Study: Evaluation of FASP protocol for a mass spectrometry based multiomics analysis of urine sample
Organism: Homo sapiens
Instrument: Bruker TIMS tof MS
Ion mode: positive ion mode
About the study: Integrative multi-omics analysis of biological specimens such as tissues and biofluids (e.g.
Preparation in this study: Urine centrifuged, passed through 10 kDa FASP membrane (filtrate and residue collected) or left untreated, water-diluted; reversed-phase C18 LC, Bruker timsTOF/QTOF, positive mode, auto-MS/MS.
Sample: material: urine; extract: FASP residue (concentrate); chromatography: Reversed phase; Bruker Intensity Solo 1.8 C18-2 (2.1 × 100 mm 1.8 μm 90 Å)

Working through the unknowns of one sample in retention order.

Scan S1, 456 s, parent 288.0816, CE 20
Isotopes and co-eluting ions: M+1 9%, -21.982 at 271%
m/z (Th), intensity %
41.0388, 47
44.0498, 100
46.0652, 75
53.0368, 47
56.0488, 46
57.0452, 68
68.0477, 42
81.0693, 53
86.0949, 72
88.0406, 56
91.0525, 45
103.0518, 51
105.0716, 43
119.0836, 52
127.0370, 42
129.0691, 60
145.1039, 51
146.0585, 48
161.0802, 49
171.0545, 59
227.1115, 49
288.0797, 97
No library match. Formula: undetermined. Small ions: 129.0691 C10H9+, 81.0693 C6H9+, 56.0488 C3H6N+, 46.0652 C2H8N+, 41.0388 C3H5+.

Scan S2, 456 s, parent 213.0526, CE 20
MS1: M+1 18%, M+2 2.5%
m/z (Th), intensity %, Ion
42.0417, 13, 
44.9788, 15, 
45.0334, 26, 
52.0262, 13, 
53.0382, 39, 
68.9960, 17, C3HO2+
106.0630, 15, 
113.0355, 20, 
127.0557, 11, 
128.0611, 100, C10H8+•
129.0683, 44, C10H9+
136.0446, 10, 
139.0387, 11, 
144.0624, 8, 
152.0368, 3, 
155.0473, 13, C11H7O+
155.0638, 12, 
157.0637, 79, C11H9O+
158.0653, 22, 
185.0545, 11, 
186.0632, 12, 
196.1665, 10, 
Best ion formula, uncertain: C13H9O3+.
Chance of each structure for C13H8O3 [M+H]+: Depsidone, O=C1Oc2ccccc2Oc2ccccc21: 0.15 | 3-methylbenzo[g][1]benzofuran-4,5-dione, Cc1coc2c1C(=O)C(=O)c1ccccc1-2: 0.05 | something else: 0.80

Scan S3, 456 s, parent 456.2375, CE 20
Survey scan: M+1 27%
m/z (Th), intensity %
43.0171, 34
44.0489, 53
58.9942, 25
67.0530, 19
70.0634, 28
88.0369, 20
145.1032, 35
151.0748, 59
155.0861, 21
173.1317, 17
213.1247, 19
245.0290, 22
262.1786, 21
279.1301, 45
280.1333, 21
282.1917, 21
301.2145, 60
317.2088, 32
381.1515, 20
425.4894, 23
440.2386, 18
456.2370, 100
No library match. Formula: undetermined. Small ions: 173.1317 C13H17+, 44.0489 C2H6N+, 43.0171 C2H3O+.

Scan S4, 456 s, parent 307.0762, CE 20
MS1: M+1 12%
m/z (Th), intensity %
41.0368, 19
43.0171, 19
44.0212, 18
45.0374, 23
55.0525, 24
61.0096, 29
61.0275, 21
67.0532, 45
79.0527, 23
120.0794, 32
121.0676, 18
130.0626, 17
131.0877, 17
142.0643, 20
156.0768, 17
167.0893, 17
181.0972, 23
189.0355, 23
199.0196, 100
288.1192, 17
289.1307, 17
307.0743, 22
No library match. Formula: undetermined. Small ions: 67.0532 C5H7+, 61.0275 C2H5O2+, 43.0171 C2H3O+.

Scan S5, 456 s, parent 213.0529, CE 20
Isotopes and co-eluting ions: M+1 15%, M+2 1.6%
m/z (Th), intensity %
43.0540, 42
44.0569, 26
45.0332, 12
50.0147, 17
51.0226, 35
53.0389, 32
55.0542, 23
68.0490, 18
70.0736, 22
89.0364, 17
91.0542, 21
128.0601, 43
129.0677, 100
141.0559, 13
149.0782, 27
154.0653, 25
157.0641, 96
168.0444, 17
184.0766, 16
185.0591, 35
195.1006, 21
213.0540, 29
Best ion formula, uncertain: C13H9O3+.

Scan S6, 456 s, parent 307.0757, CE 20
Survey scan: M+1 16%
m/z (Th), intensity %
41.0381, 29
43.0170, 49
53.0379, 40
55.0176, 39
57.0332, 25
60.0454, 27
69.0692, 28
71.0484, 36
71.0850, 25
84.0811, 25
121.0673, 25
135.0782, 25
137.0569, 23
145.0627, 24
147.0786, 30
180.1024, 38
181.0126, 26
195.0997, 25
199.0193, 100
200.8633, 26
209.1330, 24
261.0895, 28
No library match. Formula: undetermined. Small ions: 71.0850 C5H11+, 71.0484 C4H7O+, 69.0692 C5H9+, 57.0332 C3H5O+, 55.0176 C3H3O+, 53.0379 C4H5+, 41.0381 C3H5+.

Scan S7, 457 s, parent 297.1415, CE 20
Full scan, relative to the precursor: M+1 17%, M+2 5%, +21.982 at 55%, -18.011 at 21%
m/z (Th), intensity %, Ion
41.0374, 10, C3H5+
43.0167, 13, C2H3O+
46.0284, 8, CH4NO+
53.0399, 8, 
55.0532, 14, C4H7+
56.0490, 12, C3H6N+
67.0530, 31, C5H7+
84.0798, 19, C5H10N+
117.0649, 8, C4H9N2O2+
118.0640, 16, C8H8N+
132.0797, 19, C9H10N+
134.0954, 100, C9H12N+
146.0947, 13, C10H12N+
174.1125, 10, 
192.1007, 73, C11H14NO2+
193.1039, 10, 
197.1271, 34, C10H17N2O2+
209.1299, 8, 
239.1370, 39, C12H19N2O3+
240.1386, 13, 
251.1359, 28, 
255.1319, 11, C12H19N2O4+
Best ion formula, uncertain: C14H21N2O5+. Class: Carboxylic acids and derivatives.

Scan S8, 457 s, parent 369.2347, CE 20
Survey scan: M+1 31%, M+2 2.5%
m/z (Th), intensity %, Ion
43.0178, 13, C2H3O+
53.0381, 11, C4H5+
55.0179, 10, C3H3O+
55.0530, 15, C4H7+
57.0691, 16, C4H9+
58.0666, 21, 
60.0794, 17, C3H10N+
72.0434, 20, C3H6NO+
85.0274, 15, C4H5O2+
91.0541, 11, C7H7+
100.0746, 33, C5H10NO+
133.0992, 19, C10H13+
147.0928, 9, 
169.1325, 100, C9H17N2O+
170.1349, 21, 
175.0718, 11, 
184.0739, 12, C12H10NO+
193.0488, 15, C10H9O4+
194.1173, 22, 
195.0645, 21, C10H11O4+
270.0721, 9, 
369.2368, 100, precursor
Best ion formula, uncertain: C19H33N2O5+. A better scan would help confirm this.

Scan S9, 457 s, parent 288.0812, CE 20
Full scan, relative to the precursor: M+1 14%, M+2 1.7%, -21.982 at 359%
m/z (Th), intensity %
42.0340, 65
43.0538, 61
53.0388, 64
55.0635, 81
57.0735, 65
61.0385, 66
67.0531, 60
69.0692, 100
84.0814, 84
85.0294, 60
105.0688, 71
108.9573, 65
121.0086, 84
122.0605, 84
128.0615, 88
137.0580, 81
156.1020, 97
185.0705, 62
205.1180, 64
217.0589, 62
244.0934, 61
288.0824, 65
Composition C13H15NNaO5+; not identified further. This ion alone may not settle the call.

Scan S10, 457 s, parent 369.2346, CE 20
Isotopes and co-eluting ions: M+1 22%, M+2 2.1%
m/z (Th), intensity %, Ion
43.0167, 16, C2H3O+
45.0357, 13, 
53.0393, 18, 
70.0693, 8, 
71.0117, 8, C3H3O2+
72.0569, 8, 
81.0690, 12, C6H9+
100.0749, 45, C5H10NO+
113.0225, 8, C5H5O3+
152.0638, 9, 
165.0360, 8, 
169.1322, 38, C9H17N2O+
170.1361, 12, 
175.1457, 19, 
177.0564, 13, C13H7N+•
191.1052, 8, C12H15O2+
193.0454, 12, 
195.0999, 9, C11H15O3+
207.0991, 11, C12H15O3+
270.1679, 10, C14H24NO4+
287.0174, 9, 
369.2366, 100, precursor
Best ion formula, uncertain: C19H33N2O5+. A better scan would help confirm this.

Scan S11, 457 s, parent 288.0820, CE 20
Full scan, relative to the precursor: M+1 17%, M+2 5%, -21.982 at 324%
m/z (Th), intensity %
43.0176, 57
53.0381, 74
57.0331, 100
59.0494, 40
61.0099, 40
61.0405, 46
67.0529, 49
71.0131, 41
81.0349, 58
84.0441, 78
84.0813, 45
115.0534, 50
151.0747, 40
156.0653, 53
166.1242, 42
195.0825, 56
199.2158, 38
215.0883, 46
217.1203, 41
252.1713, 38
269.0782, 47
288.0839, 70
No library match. Formula: undetermined. Small ions: 151.0747 C9H11O2+, 115.0534 C9H7+, 84.0441 C4H6NO+, 57.0331 C3H5O+, 53.0381 C4H5+, 43.0176 C2H3O+. Commonly read as 84.0441 (glutamate or glutamine fragment), though other structures fit.

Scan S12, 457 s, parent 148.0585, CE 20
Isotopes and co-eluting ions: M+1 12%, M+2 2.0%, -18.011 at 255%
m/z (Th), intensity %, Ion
41.0378, 26, C3H5+
42.0339, 30, C2H4N+
51.0246, 42, 
53.0380, 36, C4H5+
56.0490, 28, C3H6N+
65.0415, 39, 
84.0429, 100, C4H6NO+
92.0569, 20, 
98.0931, 6, 
105.0624, 24, 
146.0658, 35, 
Composition C5H10NO4+; not identified further. A better scan would help confirm this.
Chance of each structure for C5H9NO4 [M+H]+: glutamic acid, NC(CCC(=O)O)C(=O)O: 0.21 | 3-(Carboxymethylamino)propanoic acid, O=C(O)CCNCC(=O)O: 0.04 | something else: 0.75

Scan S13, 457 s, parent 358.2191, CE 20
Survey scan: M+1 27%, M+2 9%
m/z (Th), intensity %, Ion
44.0486, 19, C2H6N+
45.0324, 10, C2H5O+
57.0321, 14, C3H5O+
60.0803, 62, C3H10N+
67.0696, 9, 
70.0652, 12, C4H8N+
85.0271, 16, C4H5O2+
133.0996, 30, C10H13+
139.1107, 11, C9H15O+
151.1079, 13, 
159.0559, 10, 
167.0673, 11, 
181.0831, 10, 
182.0810, 14, 
183.0645, 16, C9H11O4+
183.1009, 15, C10H15O3+
253.1390, 13, 
255.0747, 9, 
266.0833, 11, 
281.1355, 18, C15H21O5+
307.0910, 9, 
358.2200, 100, precursor
Best ion formula, uncertain: C18H32NO6+.

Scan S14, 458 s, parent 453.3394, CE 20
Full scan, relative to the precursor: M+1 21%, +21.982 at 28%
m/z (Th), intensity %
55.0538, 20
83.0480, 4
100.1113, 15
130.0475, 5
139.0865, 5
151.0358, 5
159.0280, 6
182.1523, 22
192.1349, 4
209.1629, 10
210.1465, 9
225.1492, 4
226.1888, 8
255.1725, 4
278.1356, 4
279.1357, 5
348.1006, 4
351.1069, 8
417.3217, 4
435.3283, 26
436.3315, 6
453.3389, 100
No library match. Tentative formulas, best first: C24H45N4O4+, score 0.35. Small ions: 159.0280 C6H7O5+, 100.1113 C6H14N+, 55.0538 C4H7+.

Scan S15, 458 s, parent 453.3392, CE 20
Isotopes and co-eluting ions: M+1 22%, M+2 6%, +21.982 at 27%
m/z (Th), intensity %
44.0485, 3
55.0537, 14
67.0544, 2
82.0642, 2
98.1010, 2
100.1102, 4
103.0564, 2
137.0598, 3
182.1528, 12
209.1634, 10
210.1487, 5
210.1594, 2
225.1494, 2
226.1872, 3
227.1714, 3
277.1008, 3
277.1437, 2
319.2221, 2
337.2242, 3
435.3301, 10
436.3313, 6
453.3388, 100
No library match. Tentative formulas, best first: C24H45N4O4+, score 0.38. Precursor loses H2O to 435.3301. Small ions: 82.0642 C5H8N+, 55.0537 C4H7+.

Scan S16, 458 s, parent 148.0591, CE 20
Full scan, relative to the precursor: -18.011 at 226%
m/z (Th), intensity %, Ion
41.0392, 48, C3H5+
51.0218, 100, C4H3+
53.0390, 29, C4H5+
55.0172, 49, C3H3O+
55.8933, 25, 
65.0399, 77, 
77.0376, 65, 
84.0430, 46, C4H6NO+
84.0488, 58, 
Likely formula C5H9NO4 ([M+H]+, ion C5H10NO4+).
Chance of each structure for C5H9NO4 [M+H]+: glutamic acid, NC(CCC(=O)O)C(=O)O: 0.26 | 3-(Carboxymethylamino)propanoic acid, O=C(O)CCNCC(=O)O: 0.05 | 4-amino-4-(dioxiran-3-yl)butanoic acid, NC(CCC(=O)O)C1OO1: 0.03 | something else: 0.66

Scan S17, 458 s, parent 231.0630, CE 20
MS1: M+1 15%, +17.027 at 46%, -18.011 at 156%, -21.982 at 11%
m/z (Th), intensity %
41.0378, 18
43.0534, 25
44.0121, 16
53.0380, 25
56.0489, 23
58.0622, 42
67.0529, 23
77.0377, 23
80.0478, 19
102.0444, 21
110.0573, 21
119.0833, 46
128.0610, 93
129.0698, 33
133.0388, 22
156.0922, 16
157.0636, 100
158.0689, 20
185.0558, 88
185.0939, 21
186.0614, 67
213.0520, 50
Composition C13H11O4+; not identified further.

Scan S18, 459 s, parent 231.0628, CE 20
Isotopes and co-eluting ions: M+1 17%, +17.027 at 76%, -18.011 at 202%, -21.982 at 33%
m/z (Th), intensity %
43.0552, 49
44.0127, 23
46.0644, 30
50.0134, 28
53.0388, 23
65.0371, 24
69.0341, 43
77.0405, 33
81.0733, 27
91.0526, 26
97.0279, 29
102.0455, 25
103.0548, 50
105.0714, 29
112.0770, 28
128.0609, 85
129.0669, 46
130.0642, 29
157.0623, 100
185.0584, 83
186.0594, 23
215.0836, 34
Composition C13H11O4+; not identified further. Much of the strong signal is not assigned to this ion.

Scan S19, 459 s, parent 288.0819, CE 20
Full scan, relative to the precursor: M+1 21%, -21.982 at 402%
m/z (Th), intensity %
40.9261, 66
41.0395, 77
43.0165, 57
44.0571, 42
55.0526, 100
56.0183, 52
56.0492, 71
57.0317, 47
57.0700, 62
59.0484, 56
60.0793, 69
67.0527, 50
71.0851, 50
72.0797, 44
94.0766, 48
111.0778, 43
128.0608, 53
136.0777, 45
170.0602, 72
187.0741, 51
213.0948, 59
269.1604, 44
Composition C13H15NNaO5+; not identified further. This ion alone may not settle the call.

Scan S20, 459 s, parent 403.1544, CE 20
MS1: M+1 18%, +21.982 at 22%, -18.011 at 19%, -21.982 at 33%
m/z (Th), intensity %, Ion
43.0187, 12, 
55.0177, 10, C3H3O+
71.0134, 8, 
111.0442, 10, C6H7O2+
125.0920, 12, C6H14NaO+
127.0368, 13, 
136.0796, 8, 
149.0929, 25, C8H14NaO+
151.0746, 12, C9H11O2+
193.0833, 10, 
199.1476, 8, C15H19+
209.0786, 9, C11H13O4+
221.1125, 10, C11H18NaO3+
225.0743, 9, 
226.1066, 10, 
227.1242, 100, C10H20NaO4+
228.0632, 12, 
228.1262, 9, 
264.0874, 8, 
264.1711, 10, 
308.1442, 8, 
403.1557, 14, precursor
Best ion formula, uncertain: C16H28NaO10+. A better scan would help confirm this.

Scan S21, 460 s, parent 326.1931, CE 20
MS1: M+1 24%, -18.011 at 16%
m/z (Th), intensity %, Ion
40.9612, 16, 
45.0326, 40, C2H5O+
45.0567, 20, 
46.0400, 12, 
53.0382, 26, C4H5+
55.0173, 22, C3H3O+
55.0538, 38, C4H7+
56.0582, 25, 
60.0806, 64, C3H10N+
67.0541, 19, C5H7+
71.0491, 13, C4H7O+
85.0325, 13, 
95.0859, 18, 
97.0263, 18, 
123.0796, 52, C8H11O+
136.0758, 14, 
141.0170, 12, C6H5O4+
147.0430, 17, C9H7O2+
163.0727, 13, 
165.0915, 20, 
263.1241, 12, 
326.1939, 100, precursor
Best ion formula, uncertain: C17H28NO5+. This spectrum alone may not be enough to confirm it.

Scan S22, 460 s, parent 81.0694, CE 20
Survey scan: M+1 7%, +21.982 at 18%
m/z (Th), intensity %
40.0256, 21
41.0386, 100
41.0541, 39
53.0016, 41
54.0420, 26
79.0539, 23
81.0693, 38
Composition C6H9+; not identified further. A better scan would help confirm this.
